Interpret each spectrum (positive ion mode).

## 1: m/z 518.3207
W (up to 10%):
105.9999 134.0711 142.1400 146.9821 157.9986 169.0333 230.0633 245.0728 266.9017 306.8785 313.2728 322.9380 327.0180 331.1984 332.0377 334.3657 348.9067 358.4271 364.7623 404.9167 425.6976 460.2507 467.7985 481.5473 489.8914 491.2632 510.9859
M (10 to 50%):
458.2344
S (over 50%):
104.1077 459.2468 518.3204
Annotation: Tentatively the lipid LPC 16:0 (C24H50NO7P, [M+Na]+).

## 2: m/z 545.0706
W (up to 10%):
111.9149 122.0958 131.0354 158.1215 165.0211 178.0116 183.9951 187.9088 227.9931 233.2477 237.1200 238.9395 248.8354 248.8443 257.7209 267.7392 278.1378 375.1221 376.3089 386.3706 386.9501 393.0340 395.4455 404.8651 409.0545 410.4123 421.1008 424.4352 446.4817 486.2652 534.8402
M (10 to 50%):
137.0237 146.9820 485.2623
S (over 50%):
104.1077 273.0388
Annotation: Tentative composition C28H17O12+.
Fragment ions: 409.0545 C21H13O9+ (C7H4O3 lost); 273.0388 C14H9O6+; 137.0237 C7H5O3+

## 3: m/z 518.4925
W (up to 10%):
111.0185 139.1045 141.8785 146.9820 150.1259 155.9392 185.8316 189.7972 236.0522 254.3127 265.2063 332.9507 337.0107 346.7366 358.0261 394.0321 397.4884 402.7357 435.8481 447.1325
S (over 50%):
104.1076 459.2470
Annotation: Tentative composition C34H64NO2+. The call may need more than this one scan.

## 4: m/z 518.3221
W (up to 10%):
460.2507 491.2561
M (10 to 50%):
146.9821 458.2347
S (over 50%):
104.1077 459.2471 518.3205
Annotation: Likely the lipid LPC 16:0 (C24H50NO7P, [M+Na]+).
Fragment ions: 518.3205 precursor; 459.2471 C21H41NaO7P+ (C3H9N lost); 146.9821 C2H5NaO4P+; 104.1077 C5H14NO+

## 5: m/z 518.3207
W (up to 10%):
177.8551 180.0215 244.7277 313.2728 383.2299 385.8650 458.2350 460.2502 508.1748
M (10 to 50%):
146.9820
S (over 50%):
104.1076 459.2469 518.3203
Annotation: Likely the lipid LPC 16:0 (C24H50NO7P, [M+Na]+).
Fragment ions: 518.3203 precursor; 459.2469 C21H41NaO7P+ (C3H9N lost); 313.2728 C19H37O3+; 146.9820 C2H5NaO4P+; 104.1076 C5H14NO+

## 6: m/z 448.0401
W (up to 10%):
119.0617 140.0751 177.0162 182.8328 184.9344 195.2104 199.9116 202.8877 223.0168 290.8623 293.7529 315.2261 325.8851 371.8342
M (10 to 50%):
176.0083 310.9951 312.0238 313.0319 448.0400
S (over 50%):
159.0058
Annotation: Formula candidates: C17H16NNaO10P+ 0.36; C12H20NO13P2+ 0.24.

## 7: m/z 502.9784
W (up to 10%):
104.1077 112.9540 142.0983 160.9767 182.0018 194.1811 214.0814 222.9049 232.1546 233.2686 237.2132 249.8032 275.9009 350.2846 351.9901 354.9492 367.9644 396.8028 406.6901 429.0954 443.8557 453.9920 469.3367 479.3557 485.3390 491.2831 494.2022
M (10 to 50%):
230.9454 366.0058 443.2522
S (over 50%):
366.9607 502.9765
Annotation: Likely inorganic or metal-containing ion.

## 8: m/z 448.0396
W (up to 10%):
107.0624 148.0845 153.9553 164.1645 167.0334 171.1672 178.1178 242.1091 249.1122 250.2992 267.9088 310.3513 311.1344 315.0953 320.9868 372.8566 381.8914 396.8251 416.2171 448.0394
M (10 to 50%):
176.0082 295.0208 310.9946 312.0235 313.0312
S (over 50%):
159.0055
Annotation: No annotation.

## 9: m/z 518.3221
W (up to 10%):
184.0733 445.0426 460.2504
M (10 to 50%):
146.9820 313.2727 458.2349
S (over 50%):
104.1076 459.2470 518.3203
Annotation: Likely the lipid LPC 16:0 (C24H50NO7P, [M+Na]+).
Fragment ions: 518.3203 precursor; 459.2470 C21H41NaO7P+ (C3H9N lost); 146.9820 C2H5NaO4P+; 104.1076 C5H14NO+

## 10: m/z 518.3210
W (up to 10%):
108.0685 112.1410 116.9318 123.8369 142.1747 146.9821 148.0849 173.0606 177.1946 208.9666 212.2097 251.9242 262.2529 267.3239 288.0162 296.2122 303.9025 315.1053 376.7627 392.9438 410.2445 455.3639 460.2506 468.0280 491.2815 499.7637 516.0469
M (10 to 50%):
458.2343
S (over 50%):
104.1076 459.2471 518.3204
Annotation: Tentative composition C24H50NNaO7P+. The call may need more than this one scan.
Fragment ions: 518.3204 precursor; 459.2471 C21H41NaO7P+ (C3H9N lost); 262.2529 C18H32N+; 173.0606 C11H9O2+; 146.9821 C2H5NaO4P+; 104.1076 C5H14NO+

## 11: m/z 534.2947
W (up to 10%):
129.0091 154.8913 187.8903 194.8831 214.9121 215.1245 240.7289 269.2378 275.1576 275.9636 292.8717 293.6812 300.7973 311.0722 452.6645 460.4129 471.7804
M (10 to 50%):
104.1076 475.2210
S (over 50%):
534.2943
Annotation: Tentatively the lipid LPC 16:0 (C24H50NO7P, [M+K]+).

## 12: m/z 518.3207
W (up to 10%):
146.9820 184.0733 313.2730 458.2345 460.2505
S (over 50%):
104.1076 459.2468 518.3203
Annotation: Likely the lipid LPC 16:0 (C24H50NO7P, [M+Na]+).
Fragment ions: 518.3203 precursor; 313.2730 C19H37O3+; 146.9820 C2H5NaO4P+; 104.1076 C5H14NO+

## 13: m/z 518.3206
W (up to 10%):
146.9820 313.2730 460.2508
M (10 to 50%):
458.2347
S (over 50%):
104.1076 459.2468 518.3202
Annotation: Likely the lipid LPC 16:0 (C24H50NO7P, [M+Na]+).

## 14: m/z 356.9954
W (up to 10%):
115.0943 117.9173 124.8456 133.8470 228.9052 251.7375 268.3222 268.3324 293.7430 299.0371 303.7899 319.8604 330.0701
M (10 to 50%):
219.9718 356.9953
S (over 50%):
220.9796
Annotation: Likely inorganic or metal-containing ion.

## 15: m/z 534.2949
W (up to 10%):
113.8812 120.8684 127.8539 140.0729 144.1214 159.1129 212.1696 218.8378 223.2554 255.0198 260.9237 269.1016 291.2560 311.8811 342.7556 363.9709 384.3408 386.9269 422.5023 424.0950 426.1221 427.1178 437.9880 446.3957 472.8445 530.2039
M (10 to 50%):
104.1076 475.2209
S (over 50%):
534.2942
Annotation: Mass differences fit C3H9N to 475.2209. Small ions: 159.1129 C7H15N2O2+.

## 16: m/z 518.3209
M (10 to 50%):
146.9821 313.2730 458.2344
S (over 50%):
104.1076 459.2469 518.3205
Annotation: Likely the lipid LPC 16:0 (C24H50NO7P, [M+Na]+).
Fragment ions: 518.3205 precursor; 459.2469 C21H41NaO7P+ (C3H9N lost); 313.2730 C19H37O3+; 146.9821 C2H5NaO4P+; 104.1076 C5H14NO+

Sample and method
Species: Bathymodiolus puteoserpentis
Preparation in this study: Cryosections of mussel gill tissue, DHB matrix, AP-MALDI imaging in positive mode with MS/MS at different collision energies on a high-resolution Orbitrap instrument.
Method: AP-MALDI imaging, DHB matrix, positive mode
Study: MetaboLights MTBLS805 - GNPS Spatial metabolomics of in situ, host-microbe interactions (On-tissue MALDI imaging MS/MS assay)
